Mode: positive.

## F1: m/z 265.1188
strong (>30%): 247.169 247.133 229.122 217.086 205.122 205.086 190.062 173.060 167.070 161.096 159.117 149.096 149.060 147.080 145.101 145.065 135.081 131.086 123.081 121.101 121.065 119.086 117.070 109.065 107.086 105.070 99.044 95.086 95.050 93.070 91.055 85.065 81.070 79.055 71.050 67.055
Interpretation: Tentative composition C13H17N2O4+. (p = 0.60). It comes off at 276 s.
Fragment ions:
  67.055: C5H7+
  71.050: C4H7O+
  79.055: C6H7+
  81.070: C6H9+
  85.065: C5H9O+
  91.055: C7H7+
  93.070: C7H9+
  95.050: C6H7O+
  95.086: C7H11+
  99.044: C5H7O2+
  105.070: C8H9+
  107.086: C8H11+
  109.065: C7H9O+
  117.070: C9H9+
  119.086: C9H11+
  121.065: C8H9O+
  121.101: C9H13+
  123.081: C8H11O+
  131.086: C10H11+
  135.081: C9H11O+
  145.065: C10H9O+
  145.101: C11H13+
  147.080: C10H11O+
  149.060: C9H9O2+
  149.096: C10H13O+
  159.117: C12H15+
  161.096: C11H13O+
  167.070: C9H11O3+ loss of C4H6N2O
  173.060: C11H9O2+ loss of C2H8N2O2
  190.062: C11H10O3+•
  205.086: C12H13O3+ loss of CH4N2O

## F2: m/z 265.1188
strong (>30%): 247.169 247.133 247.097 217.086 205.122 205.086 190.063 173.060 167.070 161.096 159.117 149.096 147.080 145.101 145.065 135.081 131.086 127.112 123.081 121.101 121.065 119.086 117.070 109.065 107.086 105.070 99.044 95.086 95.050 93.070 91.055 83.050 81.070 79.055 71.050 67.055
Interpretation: Tentative composition C13H17N2O4+. (p = 0.60). It comes off at 274 s.
Fragment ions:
  67.055: C5H7+
  71.050: C4H7O+
  79.055: C6H7+
  81.070: C6H9+
  83.050: C5H7O+
  91.055: C7H7+
  93.070: C7H9+
  95.050: C6H7O+
  95.086: C7H11+
  99.044: C5H7O2+
  105.070: C8H9+
  107.086: C8H11+
  109.065: C7H9O+
  117.070: C9H9+
  119.086: C9H11+
  121.065: C8H9O+
  121.101: C9H13+
  123.081: C8H11O+
  131.086: C10H11+
  135.081: C9H11O+
  145.065: C10H9O+
  145.101: C11H13+
  147.080: C10H11O+
  149.096: C10H13O+
  159.117: C12H15+
  161.096: C11H13O+
  167.070: C9H11O3+ loss of C4H6N2O
  173.060: C11H9O2+ loss of C2H8N2O2
  190.063: C11H10O3+•
  205.086: C12H13O3+ loss of CH4N2O

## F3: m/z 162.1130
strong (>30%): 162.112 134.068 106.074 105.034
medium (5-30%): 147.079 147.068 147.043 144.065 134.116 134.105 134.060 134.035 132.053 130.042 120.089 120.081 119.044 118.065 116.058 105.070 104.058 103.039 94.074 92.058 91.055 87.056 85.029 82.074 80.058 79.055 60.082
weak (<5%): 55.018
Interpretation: Ion formula C7H16NO3+; adduct and structure open. This scan alone may not settle the call. Some main peaks are unassigned, so the spectrum may be mixed. It comes off at 275 s.

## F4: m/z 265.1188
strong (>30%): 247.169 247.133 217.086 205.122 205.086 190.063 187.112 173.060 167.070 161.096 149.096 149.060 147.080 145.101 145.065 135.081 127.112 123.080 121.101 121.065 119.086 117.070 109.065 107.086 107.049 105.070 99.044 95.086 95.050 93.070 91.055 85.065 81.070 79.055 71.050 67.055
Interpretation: Tentative composition C13H17N2O4+. (p = 0.60). It comes off at 275 s.
Fragment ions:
  67.055: C5H7+
  71.050: C4H7O+
  79.055: C6H7+
  81.070: C6H9+
  85.065: C5H9O+
  91.055: C7H7+
  93.070: C7H9+
  95.050: C6H7O+
  95.086: C7H11+
  99.044: C5H7O2+
  105.070: C8H9+
  107.049: C7H7O+
  107.086: C8H11+
  109.065: C7H9O+
  117.070: C9H9+
  119.086: C9H11+
  121.065: C8H9O+
  121.101: C9H13+
  123.080: C8H11O+
  135.081: C9H11O+
  145.065: C10H9O+
  145.101: C11H13+
  147.080: C10H11O+
  149.060: C9H9O2+
  149.096: C10H13O+
  161.096: C11H13O+
  167.070: C9H11O3+ loss of C4H6N2O
  173.060: C11H9O2+ loss of C2H8N2O2
  190.063: C11H10O3+•
  205.086: C12H13O3+ loss of CH4N2O

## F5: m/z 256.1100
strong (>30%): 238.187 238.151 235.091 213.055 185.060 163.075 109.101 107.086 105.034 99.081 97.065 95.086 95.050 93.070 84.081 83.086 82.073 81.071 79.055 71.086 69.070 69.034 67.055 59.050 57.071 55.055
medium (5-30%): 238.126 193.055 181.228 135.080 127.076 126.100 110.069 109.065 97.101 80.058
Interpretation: Tentative composition C13H19ClNO2+. This scan alone may not settle the call. (p = 0.74). It comes off at 275 s.
Fragment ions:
  55.055: C4H7+
  57.071: C4H9+
  59.050: C3H7O+
  67.055: C5H7+
  69.034: C4H5O+
  69.070: C5H9+
  71.086: C5H11+
  79.055: C6H7+
  81.071: C6H9+
  83.086: C6H11+
  84.081: C5H10N+
  93.070: C7H9+
  95.050: C6H7O+
  95.086: C7H11+
  97.065: C6H9O+
  97.101: C7H13+
  99.081: C6H11O+
  105.034: C7H5O+
  107.086: C8H11+
  109.065: C7H9O+
  109.101: C8H13+
  127.076: C7H11O2+
  135.080: C9H11O+
  163.075: C10H11O2+ loss of C3H8ClN
  185.060: C9H12ClNO+•
  213.055: C10H12ClNO2+•

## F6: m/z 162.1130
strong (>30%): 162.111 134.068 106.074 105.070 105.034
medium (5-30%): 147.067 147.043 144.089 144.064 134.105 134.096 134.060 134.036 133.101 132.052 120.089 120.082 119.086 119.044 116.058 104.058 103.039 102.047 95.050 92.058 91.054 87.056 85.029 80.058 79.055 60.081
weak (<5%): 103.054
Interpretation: Ion formula C7H16NO3+; adduct and structure open. This scan alone may not settle the call. Some main peaks are unassigned, so the spectrum may be mixed. It comes off at 273 s.

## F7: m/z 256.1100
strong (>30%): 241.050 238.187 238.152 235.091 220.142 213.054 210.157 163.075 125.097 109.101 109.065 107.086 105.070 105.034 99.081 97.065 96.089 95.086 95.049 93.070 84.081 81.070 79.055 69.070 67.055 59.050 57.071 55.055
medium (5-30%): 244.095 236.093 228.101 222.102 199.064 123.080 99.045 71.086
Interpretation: C13H19ClNO2+; most likely C13H18ClNO2 as [M+H]+. No structure assigned. This scan alone may not settle the call. (p = 0.71). It comes off at 274 s.
Fragment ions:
  55.055: C4H7+
  57.071: C4H9+
  59.050: C3H7O+
  67.055: C5H7+
  69.070: C5H9+
  71.086: C5H11+
  79.055: C6H7+
  81.070: C6H9+
  84.081: C5H10N+
  93.070: C7H9+
  95.049: C6H7O+
  95.086: C7H11+
  97.065: C6H9O+
  99.045: C5H7O2+
  99.081: C6H11O+
  105.034: C7H5O+
  105.070: C8H9+
  107.086: C8H11+
  109.065: C7H9O+
  109.101: C8H13+
  123.080: C8H11O+
  125.097: C8H13O+
  163.075: C10H11O2+ loss of C3H8ClN
  213.054: C10H12ClNO2+•

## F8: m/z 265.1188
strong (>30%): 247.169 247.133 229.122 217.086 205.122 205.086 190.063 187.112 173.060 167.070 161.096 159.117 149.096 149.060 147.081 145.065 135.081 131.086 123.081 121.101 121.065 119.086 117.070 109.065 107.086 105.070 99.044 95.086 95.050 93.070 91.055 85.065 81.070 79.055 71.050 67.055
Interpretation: Tentative composition C13H17N2O4+. (p = 0.60). It comes off at 275 s.
Fragment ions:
  67.055: C5H7+
  71.050: C4H7O+
  79.055: C6H7+
  81.070: C6H9+
  85.065: C5H9O+
  91.055: C7H7+
  93.070: C7H9+
  95.050: C6H7O+
  95.086: C7H11+
  99.044: C5H7O2+
  105.070: C8H9+
  107.086: C8H11+
  109.065: C7H9O+
  117.070: C9H9+
  119.086: C9H11+
  121.065: C8H9O+
  121.101: C9H13+
  123.081: C8H11O+
  131.086: C10H11+
  135.081: C9H11O+
  145.065: C10H9O+
  147.081: C10H11O+
  149.060: C9H9O2+
  149.096: C10H13O+
  159.117: C12H15+
  161.096: C11H13O+
  167.070: C9H11O3+ loss of C4H6N2O
  173.060: C11H9O2+ loss of C2H8N2O2
  190.063: C11H10O3+•
  205.086: C12H13O3+ loss of CH4N2O

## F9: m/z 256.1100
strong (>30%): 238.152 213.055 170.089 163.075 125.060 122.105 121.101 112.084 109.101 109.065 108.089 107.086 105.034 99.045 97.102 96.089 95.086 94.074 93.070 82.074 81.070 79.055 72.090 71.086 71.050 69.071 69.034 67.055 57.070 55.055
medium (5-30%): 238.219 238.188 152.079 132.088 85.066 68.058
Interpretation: Tentative composition C13H19ClNO2+. This scan alone may not settle the call. (p = 0.74). It comes off at 276 s.
Fragment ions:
  55.055: C4H7+
  57.070: C4H9+
  67.055: C5H7+
  69.034: C4H5O+
  69.071: C5H9+
  71.050: C4H7O+
  71.086: C5H11+
  79.055: C6H7+
  81.070: C6H9+
  85.066: C5H9O+
  93.070: C7H9+
  95.086: C7H11+
  97.102: C7H13+
  99.045: C5H7O2+
  105.034: C7H5O+
  107.086: C8H11+
  109.065: C7H9O+
  109.101: C8H13+
  121.101: C9H13+
  125.060: C7H9O2+
  163.075: C10H11O2+ loss of C3H8ClN
  213.055: C10H12ClNO2+•

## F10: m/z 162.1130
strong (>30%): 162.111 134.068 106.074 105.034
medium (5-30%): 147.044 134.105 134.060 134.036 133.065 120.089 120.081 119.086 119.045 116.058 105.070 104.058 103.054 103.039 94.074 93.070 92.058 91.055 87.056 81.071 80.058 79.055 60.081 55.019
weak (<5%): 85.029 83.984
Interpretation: Ion formula C7H16NO3+; adduct and structure open. This scan alone may not settle the call. Some main peaks are unassigned, so the spectrum may be mixed. It comes off at 276 s.

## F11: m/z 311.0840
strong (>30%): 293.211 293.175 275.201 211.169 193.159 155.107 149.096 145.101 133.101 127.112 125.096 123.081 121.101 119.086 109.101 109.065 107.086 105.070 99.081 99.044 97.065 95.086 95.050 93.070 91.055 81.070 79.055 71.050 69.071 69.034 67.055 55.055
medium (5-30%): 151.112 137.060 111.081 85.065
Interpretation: Tentative composition C12H15N4O4S+. This scan alone may not settle the call. (p = 0.63). It comes off at 276 s.
Fragment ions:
  55.055: C4H7+
  67.055: C5H7+
  69.034: C4H5O+
  69.071: C5H9+
  71.050: C4H7O+
  79.055: C6H7+
  81.070: C6H9+
  85.065: C5H9O+
  91.055: C7H7+
  93.070: C7H9+
  95.050: C6H7O+
  95.086: C7H11+
  97.065: C6H9O+
  99.044: C5H7O2+
  99.081: C6H11O+
  105.070: C8H9+
  107.086: C8H11+
  109.065: C7H9O+
  109.101: C8H13+
  111.081: C7H11O+
  119.086: C9H11+
  121.101: C9H13+
  123.081: C8H11O+
  125.096: C8H13O+
  133.101: C10H13+
  137.060: C8H9O2+
  149.096: C10H13O+
  151.112: C10H15O+
  155.107: C9H15O2+

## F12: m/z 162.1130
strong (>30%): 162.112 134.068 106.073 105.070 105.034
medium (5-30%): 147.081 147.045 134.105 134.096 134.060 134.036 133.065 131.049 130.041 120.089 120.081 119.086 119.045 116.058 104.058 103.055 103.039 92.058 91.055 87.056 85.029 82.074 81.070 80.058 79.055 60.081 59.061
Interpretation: Ion formula C7H16NO3+; adduct and structure open. This scan alone may not settle the call. Some main peaks are unassigned, so the spectrum may be mixed. It comes off at 274 s.

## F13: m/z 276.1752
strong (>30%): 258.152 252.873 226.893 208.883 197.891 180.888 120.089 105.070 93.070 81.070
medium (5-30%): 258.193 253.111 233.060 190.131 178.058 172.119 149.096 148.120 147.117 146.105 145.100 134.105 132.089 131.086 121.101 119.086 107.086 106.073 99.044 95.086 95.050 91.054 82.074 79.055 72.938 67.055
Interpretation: Tentative composition C20H22N+. This scan alone may not settle the call. It comes off at 276 s.

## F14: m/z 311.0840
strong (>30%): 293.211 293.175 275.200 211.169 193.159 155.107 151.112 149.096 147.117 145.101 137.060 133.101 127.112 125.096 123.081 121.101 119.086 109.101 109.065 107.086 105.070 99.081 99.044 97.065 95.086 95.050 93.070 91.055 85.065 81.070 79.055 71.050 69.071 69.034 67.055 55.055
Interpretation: Tentative composition C12H15N4O4S+. This scan alone may not settle the call. (p = 0.63). It comes off at 275 s.
Fragment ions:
  55.055: C4H7+
  67.055: C5H7+
  69.034: C4H5O+
  69.071: C5H9+
  71.050: C4H7O+
  79.055: C6H7+
  81.070: C6H9+
  85.065: C5H9O+
  91.055: C7H7+
  93.070: C7H9+
  95.050: C6H7O+
  95.086: C7H11+
  97.065: C6H9O+
  99.044: C5H7O2+
  99.081: C6H11O+
  105.070: C8H9+
  107.086: C8H11+
  109.065: C7H9O+
  109.101: C8H13+
  119.086: C9H11+
  121.101: C9H13+
  123.081: C8H11O+
  125.096: C8H13O+
  133.101: C10H13+
  137.060: C8H9O2+
  149.096: C10H13O+
  151.112: C10H15O+
  155.107: C9H15O2+

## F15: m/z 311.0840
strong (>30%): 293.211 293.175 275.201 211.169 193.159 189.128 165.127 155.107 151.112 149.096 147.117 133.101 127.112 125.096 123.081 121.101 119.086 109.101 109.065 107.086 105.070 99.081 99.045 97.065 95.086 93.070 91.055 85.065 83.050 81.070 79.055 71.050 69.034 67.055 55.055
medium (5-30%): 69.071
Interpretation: Tentatively Sulfadimethoxine, COc1cc(NS(=O)(=O)c2ccc(N)cc2)nc(OC)n1 or a related isomer (C12H14N4O4S, [M+H]+). This scan alone may not settle the call. (p = 0.55). It comes off at 275 s.
Possible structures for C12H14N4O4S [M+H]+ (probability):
  Sulfadimethoxine, COc1cc(NS(=O)(=O)c2ccc(N)cc2)nc(OC)n1 (20%)
  Sulfadoxine, COc1ncnc(NS(=O)(=O)c2ccc(N)cc2)c1OC (6%)
  something else (74%)
Fragment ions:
  55.055: C4H7+
  67.055: C5H7+
  69.034: C4H5O+
  69.071: C5H9+
  71.050: C4H7O+
  79.055: C6H7+
  81.070: C6H9+
  83.050: C5H7O+
  85.065: C5H9O+
  91.055: C7H7+
  93.070: C7H9+
  95.086: C7H11+
  97.065: C6H9O+
  99.045: C5H7O2+
  99.081: C6H11O+
  105.070: C8H9+
  107.086: C8H11+
  109.065: C7H9O+
  109.101: C8H13+
  119.086: C9H11+
  121.101: C9H13+
  123.081: C8H11O+
  125.096: C8H13O+
  133.101: C10H13+
  149.096: C10H13O+
  151.112: C10H15O+
  155.107: C9H15O2+
  165.127: C9H15N3+•
  189.128: C11H15N3+•

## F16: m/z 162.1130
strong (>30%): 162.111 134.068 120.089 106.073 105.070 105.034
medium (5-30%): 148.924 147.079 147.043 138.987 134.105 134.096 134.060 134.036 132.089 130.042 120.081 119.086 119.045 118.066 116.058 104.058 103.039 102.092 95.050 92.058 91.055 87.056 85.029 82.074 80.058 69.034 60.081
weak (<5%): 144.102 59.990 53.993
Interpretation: Ion formula C7H16NO3+; adduct and structure open. This scan alone may not settle the call. Some main peaks are unassigned, so the spectrum may be mixed. It comes off at 275 s.

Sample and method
Source given for the study: chemicals
Mass spectrometer: Q Exactive Plus
Material: hydroxybupropion
Setting: Metal surface
Dose: 0.0001 uM
Time: 40320 min
Data set: Swabbing Project Massive Documents data
